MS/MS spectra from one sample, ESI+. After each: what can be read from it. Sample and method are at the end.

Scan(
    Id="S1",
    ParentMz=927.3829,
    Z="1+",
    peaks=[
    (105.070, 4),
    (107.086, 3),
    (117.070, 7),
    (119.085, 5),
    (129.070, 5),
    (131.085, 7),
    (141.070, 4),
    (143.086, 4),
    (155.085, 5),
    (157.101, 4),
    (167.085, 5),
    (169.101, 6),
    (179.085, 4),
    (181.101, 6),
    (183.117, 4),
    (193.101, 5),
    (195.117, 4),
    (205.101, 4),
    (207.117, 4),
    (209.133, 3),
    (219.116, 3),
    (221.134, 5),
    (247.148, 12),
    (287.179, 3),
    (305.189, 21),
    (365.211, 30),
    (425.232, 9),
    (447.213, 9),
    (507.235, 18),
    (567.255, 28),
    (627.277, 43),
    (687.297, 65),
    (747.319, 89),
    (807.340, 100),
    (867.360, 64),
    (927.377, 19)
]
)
Low-mass fragments fit 169.101 C13H13+, 131.085 C10H11+, 129.070 C10H9+, 119.085 C9H11+, 117.070 C9H9+. No confident formula. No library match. RT 288 s.

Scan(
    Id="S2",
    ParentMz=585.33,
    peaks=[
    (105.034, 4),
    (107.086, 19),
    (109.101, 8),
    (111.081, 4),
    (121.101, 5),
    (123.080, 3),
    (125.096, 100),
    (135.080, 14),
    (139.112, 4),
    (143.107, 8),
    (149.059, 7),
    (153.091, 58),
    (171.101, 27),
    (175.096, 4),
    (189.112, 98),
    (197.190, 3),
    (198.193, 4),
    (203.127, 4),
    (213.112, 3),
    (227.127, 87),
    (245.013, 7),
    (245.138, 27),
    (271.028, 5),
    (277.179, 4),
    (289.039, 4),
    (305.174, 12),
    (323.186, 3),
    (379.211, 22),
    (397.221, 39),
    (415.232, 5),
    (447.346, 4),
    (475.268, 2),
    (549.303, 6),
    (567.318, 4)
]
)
Low-mass fragments fit 125.096 C8H13O+, 121.101 C9H13+, 109.101 C8H13+, 107.086 C8H11+. No confident formula. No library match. RT 289 s.

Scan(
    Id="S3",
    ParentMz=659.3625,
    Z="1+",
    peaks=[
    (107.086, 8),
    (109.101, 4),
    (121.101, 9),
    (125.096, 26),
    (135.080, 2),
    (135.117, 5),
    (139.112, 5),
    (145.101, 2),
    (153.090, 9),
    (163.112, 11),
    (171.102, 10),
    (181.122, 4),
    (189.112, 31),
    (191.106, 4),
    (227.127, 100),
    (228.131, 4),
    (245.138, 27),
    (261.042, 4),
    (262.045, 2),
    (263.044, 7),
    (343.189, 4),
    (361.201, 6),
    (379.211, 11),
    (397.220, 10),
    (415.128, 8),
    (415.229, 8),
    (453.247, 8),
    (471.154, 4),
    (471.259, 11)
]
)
Low-mass fragments fit 171.102 C9H15O3+, 163.112 C11H15O+, 139.112 C9H15O+, 125.096 C8H13O+, 121.101 C9H13+, 107.086 C8H11+. No confident formula. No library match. RT 288 s.

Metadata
The study covers: Homo sapiens, Felis catus
Acquired on: qExactive
Study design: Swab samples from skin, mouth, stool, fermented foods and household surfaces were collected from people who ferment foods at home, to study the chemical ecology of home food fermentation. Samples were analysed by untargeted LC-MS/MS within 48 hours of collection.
Preparation in this study: Swabs extracted 2 h in 70% methanol, dried, redissolved in methanol; Vanquish UHPLC C18 Kinetex column, water/acetonitrile with 0.1% formic acid gradient, QExactive positive mode data-dependent MS/MS.
Method: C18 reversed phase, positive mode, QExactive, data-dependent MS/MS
Extract: 70% methanol swab extract
Study: Fermentation Festival Samples GNPS
